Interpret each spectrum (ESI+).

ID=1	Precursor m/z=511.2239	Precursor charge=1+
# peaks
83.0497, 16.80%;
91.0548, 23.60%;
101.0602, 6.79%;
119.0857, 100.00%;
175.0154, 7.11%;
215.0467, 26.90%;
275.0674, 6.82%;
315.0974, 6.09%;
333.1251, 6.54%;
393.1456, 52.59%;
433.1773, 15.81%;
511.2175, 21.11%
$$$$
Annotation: Best ion formula, uncertain: C29H36O6P+. Retention 603 s.
Structure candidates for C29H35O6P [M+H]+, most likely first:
  CC(C)(c1ccccc1)c1ccc(OP2(=O)OCC(CO)(CO)CO2)c(C(C)(C)c2ccccc2)c1 (in silico), p=0.10
  not listed, p=0.90

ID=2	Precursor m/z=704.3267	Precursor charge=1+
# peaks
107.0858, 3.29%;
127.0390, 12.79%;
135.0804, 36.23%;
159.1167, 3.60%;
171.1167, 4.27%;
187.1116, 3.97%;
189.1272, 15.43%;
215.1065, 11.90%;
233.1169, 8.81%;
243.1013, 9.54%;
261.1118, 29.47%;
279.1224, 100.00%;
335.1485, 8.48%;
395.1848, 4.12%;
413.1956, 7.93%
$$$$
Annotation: C36H50NO13+; most likely C36H46O13 as [M+NH4]+. No structure assigned. Retention 604 s.

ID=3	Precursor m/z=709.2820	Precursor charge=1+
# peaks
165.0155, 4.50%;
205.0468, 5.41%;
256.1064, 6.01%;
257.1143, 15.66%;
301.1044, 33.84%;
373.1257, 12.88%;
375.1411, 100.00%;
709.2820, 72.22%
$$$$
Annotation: C36H46NaO13+; most likely C36H46O13 as [M+Na]+. No structure assigned. This ion alone may not settle the call. Retention 604 s.

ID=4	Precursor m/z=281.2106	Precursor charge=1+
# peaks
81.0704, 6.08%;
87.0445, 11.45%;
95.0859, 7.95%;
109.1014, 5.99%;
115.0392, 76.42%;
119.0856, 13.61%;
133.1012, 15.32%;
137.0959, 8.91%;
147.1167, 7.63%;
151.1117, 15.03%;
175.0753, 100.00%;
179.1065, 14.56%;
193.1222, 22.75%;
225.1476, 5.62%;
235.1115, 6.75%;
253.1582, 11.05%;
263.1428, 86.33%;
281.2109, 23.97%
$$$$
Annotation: Fragment formulas: 193.1222 C12H17O2+, 179.1065 C11H15O2+, 151.1117 C10H15O+, 133.1012 C10H13+, 119.0856 C9H11+, 115.0392 C5H7O3+. Best ion formula, uncertain: C17H29O3+. Retention 608 s.

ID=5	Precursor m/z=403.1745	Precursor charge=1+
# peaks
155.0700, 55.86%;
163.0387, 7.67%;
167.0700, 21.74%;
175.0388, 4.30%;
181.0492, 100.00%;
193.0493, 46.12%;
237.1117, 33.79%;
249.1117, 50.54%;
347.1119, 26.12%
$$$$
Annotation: Main product ions: 193.0493 C10H9O4+, 181.0492 C9H9O4+, 155.0700 C8H11O3+. [M+H]+ of C22H26O7; a weak lead is Arzanol, CCc1oc(=O)c(Cc2c(O)c(CC=C(C)C)c(O)c(C(C)=O)c2O)c(O)c1C or something close to it. Class: Organooxygen compounds. Retention 611 s.
Structure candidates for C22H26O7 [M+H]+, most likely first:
  Arzanol, CCc1oc(=O)c(Cc2c(O)c(CC=C(C)C)c(O)c(C(C)=O)c2O)c(O)c1C, p=0.45
  not listed, p=0.55

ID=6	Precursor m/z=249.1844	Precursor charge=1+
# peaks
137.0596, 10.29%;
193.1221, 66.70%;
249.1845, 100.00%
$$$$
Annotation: Likely 3',5'-Bis(tert-butyl)-4'-hydroxyacetophenone, CC(=O)c1cc(C(C)(C)C)c(O)c(C(C)(C)C)c1 (C16H24O2, [M+H]+). Retention 611 s.
Structure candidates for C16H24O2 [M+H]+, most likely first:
  3',5'-Bis(tert-butyl)-4'-hydroxyacetophenone, CC(=O)c1cc(C(C)(C)C)c(O)c(C(C)(C)C)c1, p=0.86
  1-(3,5-dibutyl-4-hydroxyphenyl)ethanone, CCCCc1cc(C(C)=O)cc(CCCC)c1O, p=0.04
  not listed, p=0.10

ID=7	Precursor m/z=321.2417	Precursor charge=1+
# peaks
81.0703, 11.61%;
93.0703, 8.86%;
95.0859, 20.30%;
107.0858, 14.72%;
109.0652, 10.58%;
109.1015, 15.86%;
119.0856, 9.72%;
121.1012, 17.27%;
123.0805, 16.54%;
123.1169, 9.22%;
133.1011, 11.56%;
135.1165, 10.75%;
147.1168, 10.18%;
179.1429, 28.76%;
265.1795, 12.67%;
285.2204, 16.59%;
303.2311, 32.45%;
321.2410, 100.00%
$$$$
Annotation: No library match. Formula: undetermined. Precursor loses H2O to 303.2311, C4H8 to 265.1795. Small ions: 133.1011 C10H13+, 123.0805 C8H11O+, 121.1012 C9H13+, 109.1015 C8H13+, 109.0652 C7H9O+, 107.0858 C8H11+, 95.0859 C7H11+, 81.0703 C6H9+. Retention 612 s.

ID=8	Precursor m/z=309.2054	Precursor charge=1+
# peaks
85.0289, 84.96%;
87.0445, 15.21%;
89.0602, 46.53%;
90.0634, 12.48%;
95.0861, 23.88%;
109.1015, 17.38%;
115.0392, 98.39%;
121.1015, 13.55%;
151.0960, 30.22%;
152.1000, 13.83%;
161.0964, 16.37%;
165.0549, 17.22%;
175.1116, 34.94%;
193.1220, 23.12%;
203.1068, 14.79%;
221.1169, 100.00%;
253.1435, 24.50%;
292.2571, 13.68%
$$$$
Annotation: Fragment formulas: 221.1169 C13H17O3+, 115.0392 C5H7O3+, 85.0289 C4H5O2+. C18H29O4+; most likely C18H28O4 as [M+H]+. No structure assigned. Retention 613 s.

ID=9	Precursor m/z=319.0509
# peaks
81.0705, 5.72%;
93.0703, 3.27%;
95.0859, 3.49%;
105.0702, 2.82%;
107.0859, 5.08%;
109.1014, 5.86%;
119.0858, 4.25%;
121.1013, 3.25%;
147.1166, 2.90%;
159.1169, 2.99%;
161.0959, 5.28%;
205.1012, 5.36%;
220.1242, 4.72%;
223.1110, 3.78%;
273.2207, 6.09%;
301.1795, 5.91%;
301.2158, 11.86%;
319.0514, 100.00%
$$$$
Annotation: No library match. Formula: undetermined. Small ions: 109.1014 C8H13+, 107.0859 C8H11+, 105.0702 C8H9+, 95.0859 C7H11+, 93.0703 C7H9+, 81.0705 C6H9+. Retention 616 s.

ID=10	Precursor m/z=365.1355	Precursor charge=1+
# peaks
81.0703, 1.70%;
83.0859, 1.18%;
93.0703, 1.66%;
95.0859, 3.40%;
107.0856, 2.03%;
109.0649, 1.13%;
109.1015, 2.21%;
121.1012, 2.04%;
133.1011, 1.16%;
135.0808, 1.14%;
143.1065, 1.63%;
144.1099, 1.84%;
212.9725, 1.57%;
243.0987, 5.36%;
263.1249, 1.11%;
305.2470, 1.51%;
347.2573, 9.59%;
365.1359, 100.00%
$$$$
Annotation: Peaks explained: 243.0987 C13H16NaO3+, 121.1012 C9H13+, 109.1015 C8H13+, 95.0859 C7H11+. Best ion formula, uncertain: C20H22NaO5+. Retention 620 s.

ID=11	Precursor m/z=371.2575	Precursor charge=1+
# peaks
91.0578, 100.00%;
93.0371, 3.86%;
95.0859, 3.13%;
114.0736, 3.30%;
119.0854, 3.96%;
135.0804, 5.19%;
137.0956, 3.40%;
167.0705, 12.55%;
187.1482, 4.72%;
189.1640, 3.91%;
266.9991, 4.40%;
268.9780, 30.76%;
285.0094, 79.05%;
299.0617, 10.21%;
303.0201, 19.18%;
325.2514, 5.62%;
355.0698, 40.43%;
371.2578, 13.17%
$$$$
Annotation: Likely siloxane background ion. Retention 623 s.

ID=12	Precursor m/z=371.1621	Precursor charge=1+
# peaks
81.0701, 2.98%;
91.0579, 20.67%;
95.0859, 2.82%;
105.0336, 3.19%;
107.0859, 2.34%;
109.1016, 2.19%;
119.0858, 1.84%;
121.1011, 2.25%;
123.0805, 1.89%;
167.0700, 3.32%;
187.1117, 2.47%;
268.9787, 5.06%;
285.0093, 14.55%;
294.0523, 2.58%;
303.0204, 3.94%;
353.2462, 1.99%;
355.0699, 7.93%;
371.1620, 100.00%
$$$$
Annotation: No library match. Formula: undetermined. Small ions: 123.0805 C8H11O+, 121.1011 C9H13+, 119.0858 C9H11+, 109.1016 C8H13+, 107.0859 C8H11+, 95.0859 C7H11+, 81.0701 C6H9+. Retention 625 s.

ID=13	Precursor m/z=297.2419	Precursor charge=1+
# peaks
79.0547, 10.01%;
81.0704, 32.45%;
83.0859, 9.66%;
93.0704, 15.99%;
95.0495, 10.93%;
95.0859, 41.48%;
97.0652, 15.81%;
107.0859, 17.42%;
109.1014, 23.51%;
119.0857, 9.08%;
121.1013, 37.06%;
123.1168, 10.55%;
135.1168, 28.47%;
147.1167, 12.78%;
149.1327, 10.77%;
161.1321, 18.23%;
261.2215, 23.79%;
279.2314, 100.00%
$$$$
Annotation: Assigned ions: 135.1168 C10H15+, 121.1013 C9H13+, 95.0859 C7H11+, 81.0704 C6H9+. Composition C18H33O3+; not identified further. Retention 626 s.

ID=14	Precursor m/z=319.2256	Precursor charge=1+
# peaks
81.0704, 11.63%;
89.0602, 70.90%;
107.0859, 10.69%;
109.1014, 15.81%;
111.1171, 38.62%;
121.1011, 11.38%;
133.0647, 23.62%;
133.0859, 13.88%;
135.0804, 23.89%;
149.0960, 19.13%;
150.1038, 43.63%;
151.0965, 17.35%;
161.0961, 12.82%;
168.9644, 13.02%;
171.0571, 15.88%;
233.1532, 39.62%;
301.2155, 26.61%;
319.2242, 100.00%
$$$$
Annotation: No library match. Formula: undetermined. Precursor loses H2O to 301.2155. Small ions: 161.0961 C11H13O+, 149.0960 C10H13O+, 133.0859 C6H13O3+, 133.0647 C9H9O+, 111.1171 C8H15+, 109.1014 C8H13+, 89.0602 C4H9O2+, 81.0704 C6H9+. Possible markers: 133.0859 (polyethylene glycol unit), 89.0602 (polyethylene glycol unit). Retention 627 s.

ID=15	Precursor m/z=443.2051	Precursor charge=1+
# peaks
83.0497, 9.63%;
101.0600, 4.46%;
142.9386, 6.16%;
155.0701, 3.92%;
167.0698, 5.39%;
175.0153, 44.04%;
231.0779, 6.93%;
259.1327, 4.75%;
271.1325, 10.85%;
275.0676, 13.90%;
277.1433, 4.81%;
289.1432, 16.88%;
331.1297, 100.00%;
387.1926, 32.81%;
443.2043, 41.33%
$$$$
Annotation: Best ion formula, uncertain: C25H31O7+. A better scan would help confirm this. Retention 628 s.

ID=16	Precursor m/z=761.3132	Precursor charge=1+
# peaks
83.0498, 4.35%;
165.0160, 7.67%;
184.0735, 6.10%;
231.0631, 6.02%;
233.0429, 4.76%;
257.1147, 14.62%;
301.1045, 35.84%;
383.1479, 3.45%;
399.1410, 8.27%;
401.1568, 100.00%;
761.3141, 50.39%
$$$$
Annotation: Fragments: 401.1568 C20H26NaO7+, 301.1045 C15H18NaO5+, 257.1147 C14H18NaO3+. [M+Na]+ of C40H50O13; a weak lead is CC=C(C)C(=O)OC(C1=C(C)C(=O)OC1OC1OC(=O)C(C)=C1C(OC(=O)C(C)=CC)C1(C)C(C)CCC2OC21C=O)C1(C)C(C)CCC2OC21C=O or something close to it. Class: Prenol lipids. Retention 629 s.
Structure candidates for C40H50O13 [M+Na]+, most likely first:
  CC=C(C)C(=O)OC(C1=C(C)C(=O)OC1OC1OC(=O)C(C)=C1C(OC(=O)C(C)=CC)C1(C)C(C)CCC2OC21C=O)C1(C)C(C)CCC2OC21C=O, p=0.31
  not listed, p=0.69

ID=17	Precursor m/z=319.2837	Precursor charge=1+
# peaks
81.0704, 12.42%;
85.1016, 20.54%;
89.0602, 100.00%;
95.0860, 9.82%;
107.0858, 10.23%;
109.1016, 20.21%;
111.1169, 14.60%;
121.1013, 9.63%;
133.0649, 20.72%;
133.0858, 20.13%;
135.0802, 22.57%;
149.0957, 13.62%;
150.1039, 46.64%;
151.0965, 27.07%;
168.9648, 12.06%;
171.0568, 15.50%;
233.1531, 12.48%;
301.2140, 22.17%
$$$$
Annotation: Best ion formula, uncertain: C18H39O4+. Retention 629 s.
Structure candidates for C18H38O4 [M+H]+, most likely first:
  Triethylene Glycol Monododecyl Ether, CCCCCCCCCCCCOCCOCCOCCO, p=0.14
  not listed, p=0.86

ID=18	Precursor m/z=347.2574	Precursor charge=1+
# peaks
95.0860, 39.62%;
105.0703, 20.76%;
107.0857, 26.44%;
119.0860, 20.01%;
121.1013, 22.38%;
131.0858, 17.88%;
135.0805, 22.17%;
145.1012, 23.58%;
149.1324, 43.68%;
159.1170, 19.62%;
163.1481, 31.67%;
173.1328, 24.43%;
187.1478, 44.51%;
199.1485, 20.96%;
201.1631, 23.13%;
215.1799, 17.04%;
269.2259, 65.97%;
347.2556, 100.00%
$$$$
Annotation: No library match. Formula: undetermined. Small ions: 173.1328 C13H17+, 163.1481 C12H19+, 149.1324 C11H17+, 145.1012 C11H13+, 121.1013 C9H13+, 107.0857 C8H11+, 105.0703 C8H9+, 95.0860 C7H11+. Retention 632 s.

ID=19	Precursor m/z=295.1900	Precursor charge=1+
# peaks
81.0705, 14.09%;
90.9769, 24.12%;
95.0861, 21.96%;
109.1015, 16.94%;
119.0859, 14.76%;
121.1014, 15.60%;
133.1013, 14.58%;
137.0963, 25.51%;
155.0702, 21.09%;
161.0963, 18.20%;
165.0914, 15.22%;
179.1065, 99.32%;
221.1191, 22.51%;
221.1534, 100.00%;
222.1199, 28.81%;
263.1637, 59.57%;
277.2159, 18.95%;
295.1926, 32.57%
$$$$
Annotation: Peaks explained: 221.1534 C14H21O2+, 179.1065 C11H15O2+. C17H27O4+; most likely C17H26O4 as [M+H]+. No structure assigned. Retention 633 s.

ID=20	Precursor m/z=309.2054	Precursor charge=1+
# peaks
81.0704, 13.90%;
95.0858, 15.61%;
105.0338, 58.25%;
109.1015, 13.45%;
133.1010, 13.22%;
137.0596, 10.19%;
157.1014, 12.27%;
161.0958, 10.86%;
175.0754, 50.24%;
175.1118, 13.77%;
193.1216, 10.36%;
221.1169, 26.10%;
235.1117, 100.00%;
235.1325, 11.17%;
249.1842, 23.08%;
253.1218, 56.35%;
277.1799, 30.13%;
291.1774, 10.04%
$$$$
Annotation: Best ion formula, uncertain: C18H29O4+. This ion alone may not settle the call. Retention 635 s.

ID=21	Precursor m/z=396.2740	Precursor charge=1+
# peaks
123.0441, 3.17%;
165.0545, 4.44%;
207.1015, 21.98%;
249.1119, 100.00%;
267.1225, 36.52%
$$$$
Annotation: Best ion formula, uncertain: C22H38NO5+. Much of the strong signal is not assigned to this ion. Retention 636 s.

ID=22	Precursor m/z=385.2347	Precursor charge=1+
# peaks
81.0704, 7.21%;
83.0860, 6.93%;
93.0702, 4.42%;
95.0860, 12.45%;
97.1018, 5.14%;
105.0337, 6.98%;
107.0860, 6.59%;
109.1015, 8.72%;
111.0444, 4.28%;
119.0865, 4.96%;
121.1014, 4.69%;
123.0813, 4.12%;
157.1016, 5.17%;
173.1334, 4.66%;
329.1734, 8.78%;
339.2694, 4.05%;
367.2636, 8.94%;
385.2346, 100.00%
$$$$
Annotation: Best ion formula, uncertain: C22H34NaO4+. Retention 641 s.

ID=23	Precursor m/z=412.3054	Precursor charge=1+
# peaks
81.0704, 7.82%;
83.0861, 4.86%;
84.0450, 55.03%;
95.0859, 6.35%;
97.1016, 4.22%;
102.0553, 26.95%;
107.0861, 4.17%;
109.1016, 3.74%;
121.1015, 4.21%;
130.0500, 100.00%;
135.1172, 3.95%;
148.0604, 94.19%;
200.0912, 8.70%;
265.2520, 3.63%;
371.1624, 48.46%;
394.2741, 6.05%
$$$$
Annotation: Fragments: 200.0912 C9H14NO4+, 148.0604 C5H10NO4+, 130.0500 C5H8NO3+, 102.0553 C4H8NO2+, 84.0450 C4H6NO+, 81.0704 C6H9+. A weak lead: FA 18:1 amide of glutamic acid, C23H41NO5, [M+H]+. Retention 641 s.

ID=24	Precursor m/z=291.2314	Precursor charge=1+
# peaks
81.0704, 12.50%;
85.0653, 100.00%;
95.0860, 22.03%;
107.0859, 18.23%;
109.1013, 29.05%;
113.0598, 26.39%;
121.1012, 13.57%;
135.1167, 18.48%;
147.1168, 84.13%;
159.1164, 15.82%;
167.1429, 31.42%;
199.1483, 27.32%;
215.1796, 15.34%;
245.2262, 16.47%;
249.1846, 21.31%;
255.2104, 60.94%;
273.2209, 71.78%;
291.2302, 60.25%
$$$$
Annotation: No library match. Tentative formulas, best first: C19H31O2+, score 0.94. Under C19H31O2+: fragments: 273.2209 C19H29O+, 255.2104 C19H27+, 167.1429 C11H19O+, 147.1168 C11H15+, 109.1013 C8H13+, 85.0653 C5H9O+. Precursor loses H2O to 273.2209, 2 H2O to 255.2104, C3H6 to 249.1846, CH2O2 to 245.2262. Retention 641 s.

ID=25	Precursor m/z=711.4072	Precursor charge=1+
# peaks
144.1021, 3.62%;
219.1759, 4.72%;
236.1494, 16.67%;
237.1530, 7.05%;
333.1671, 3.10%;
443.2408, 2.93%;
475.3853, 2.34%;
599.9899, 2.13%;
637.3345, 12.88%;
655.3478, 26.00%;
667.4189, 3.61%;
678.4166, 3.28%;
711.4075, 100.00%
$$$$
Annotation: Best ion formula, uncertain: C39H60NaO10+. Retention 642 s.

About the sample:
Source given for the study: environmental samples
Instrument: Q Exactive
Preparation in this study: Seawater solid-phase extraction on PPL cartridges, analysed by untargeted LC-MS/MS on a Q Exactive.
Extract: PPL solid-phase extraction
Material: coastal sea water DOM
Data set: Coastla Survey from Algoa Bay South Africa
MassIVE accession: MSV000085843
